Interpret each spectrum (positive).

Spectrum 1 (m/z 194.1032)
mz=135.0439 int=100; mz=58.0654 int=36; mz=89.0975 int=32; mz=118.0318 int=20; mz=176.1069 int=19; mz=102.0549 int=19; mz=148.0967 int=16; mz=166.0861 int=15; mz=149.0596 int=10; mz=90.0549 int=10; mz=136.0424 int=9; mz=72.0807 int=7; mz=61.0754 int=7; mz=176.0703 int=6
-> Ion formula probably C8H12N5O+. The call may need more than this one scan. Estimated probability 0.65. Retention time: 19.1 min.
Peak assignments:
58.0654 = C3H8N+
61.0754 = C2H9N2+
72.0807 = C4H10N+

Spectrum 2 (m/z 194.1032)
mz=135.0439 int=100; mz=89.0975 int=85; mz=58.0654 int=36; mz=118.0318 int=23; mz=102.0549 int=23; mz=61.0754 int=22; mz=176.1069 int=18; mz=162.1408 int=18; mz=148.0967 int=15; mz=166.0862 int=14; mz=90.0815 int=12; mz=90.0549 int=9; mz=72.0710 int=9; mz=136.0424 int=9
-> Ion formula probably C8H12N5O+. The call may need more than this one scan. Estimated probability 0.57. Retention time: 19.2 min.
Peak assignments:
58.0654 = C3H8N+
61.0754 = C2H9N2+

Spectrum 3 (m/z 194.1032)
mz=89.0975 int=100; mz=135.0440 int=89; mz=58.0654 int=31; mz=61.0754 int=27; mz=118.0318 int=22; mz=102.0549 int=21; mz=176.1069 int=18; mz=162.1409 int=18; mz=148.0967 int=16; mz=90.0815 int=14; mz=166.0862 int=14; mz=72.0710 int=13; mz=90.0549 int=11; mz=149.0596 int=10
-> Ion formula probably C8H12N5O+. The call may need more than this one scan. Estimated probability 0.62. Retention time: 19.4 min.
Peak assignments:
58.0654 = C3H8N+
61.0754 = C2H9N2+

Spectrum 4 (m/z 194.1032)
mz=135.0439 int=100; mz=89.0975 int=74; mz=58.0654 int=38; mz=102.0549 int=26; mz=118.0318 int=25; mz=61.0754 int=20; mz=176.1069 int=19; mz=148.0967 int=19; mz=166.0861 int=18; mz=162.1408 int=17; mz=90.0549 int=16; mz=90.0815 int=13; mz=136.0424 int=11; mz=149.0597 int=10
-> Ion formula probably C8H12N5O+. The call may need more than this one scan. Estimated probability 0.61. Retention time: 19.5 min.
Peak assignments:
58.0654 = C3H8N+
61.0754 = C2H9N2+

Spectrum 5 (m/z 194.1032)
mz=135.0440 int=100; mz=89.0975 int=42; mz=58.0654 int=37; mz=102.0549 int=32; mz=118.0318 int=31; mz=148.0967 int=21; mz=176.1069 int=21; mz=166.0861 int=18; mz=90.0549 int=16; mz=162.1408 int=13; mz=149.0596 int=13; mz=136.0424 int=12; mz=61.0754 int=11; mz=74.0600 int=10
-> Ion formula probably C8H12N5O+. The call may need more than this one scan. Estimated probability 0.62. Retention time: 19.6 min.
Peak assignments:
58.0654 = C3H8N+
61.0754 = C2H9N2+
74.0600 = C3H8NO+

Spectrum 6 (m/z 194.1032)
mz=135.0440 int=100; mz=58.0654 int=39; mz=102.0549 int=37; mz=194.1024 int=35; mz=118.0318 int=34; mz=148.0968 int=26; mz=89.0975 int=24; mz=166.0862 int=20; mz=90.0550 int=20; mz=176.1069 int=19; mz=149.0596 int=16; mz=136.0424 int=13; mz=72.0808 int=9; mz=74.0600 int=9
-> Ion formula probably C8H12N5O+. The call may need more than this one scan. Estimated probability 0.60. Retention time: 19.8 min.
Peak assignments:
58.0654 = C3H8N+
72.0808 = C4H10N+
74.0600 = C3H8NO+
194.1024 = precursor

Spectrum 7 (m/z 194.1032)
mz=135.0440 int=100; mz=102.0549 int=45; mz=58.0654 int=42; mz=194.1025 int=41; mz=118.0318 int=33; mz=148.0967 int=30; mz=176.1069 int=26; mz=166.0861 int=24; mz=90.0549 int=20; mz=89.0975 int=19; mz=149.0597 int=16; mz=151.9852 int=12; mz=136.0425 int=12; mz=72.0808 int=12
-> Ion formula probably C8H12N5O+. The call may need more than this one scan. Estimated probability 0.60. Retention time: 19.9 min.
Peak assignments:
58.0654 = C3H8N+
72.0808 = C4H10N+
194.1025 = precursor

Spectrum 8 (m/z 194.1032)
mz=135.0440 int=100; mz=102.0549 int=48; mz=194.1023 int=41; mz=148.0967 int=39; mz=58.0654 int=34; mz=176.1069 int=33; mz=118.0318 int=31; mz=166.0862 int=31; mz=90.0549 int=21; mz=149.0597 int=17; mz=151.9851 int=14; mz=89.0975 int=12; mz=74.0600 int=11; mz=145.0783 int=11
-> Ion formula probably C8H12N5O+. The call may need more than this one scan. Estimated probability 0.59. Retention time: 20.0 min.
Peak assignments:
58.0654 = C3H8N+
74.0600 = C3H8NO+
194.1023 = precursor

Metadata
The study covers: Mus musculus, Saccharomyces cerevisiae
Mass spectrometer: Q Exactive Plus
Preparation in this study: Q Exactive Plus LC-MS, positive mode full-scan MS1.
Sample: method: positive mode
Project: Raw data files for NetID manuscript
Repository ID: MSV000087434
